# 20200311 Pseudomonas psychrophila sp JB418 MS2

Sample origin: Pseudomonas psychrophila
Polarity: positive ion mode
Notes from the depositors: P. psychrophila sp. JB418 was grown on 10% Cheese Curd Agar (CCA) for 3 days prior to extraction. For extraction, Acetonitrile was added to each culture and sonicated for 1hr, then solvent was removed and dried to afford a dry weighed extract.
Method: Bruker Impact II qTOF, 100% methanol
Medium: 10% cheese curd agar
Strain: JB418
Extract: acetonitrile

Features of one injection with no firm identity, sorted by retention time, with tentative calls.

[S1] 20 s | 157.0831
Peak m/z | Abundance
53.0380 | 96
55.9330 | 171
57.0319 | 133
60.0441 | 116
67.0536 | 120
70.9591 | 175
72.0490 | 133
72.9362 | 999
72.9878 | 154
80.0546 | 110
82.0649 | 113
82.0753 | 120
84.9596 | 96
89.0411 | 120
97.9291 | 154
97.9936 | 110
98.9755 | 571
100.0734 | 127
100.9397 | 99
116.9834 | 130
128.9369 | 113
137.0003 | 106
Fragments with one fitting formula: 82.0649 C5H8N+. No formula scored well. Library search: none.

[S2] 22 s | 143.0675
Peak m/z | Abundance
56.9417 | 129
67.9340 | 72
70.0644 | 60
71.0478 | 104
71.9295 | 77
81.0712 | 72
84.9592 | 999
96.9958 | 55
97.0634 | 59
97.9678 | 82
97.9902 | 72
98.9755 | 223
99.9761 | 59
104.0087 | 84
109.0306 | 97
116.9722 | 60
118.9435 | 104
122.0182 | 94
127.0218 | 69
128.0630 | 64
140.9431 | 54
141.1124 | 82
Fragments with one fitting formula: 70.0644 C4H8N+. No formula scored well. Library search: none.

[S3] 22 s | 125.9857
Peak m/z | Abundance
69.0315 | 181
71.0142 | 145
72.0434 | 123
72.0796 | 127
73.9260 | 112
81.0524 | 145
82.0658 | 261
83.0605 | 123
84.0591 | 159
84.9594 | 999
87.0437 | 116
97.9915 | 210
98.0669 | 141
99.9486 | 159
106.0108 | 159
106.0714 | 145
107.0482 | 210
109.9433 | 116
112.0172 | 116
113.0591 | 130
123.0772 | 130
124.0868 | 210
Mass differences fit CO to 97.9915. No formula scored well. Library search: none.
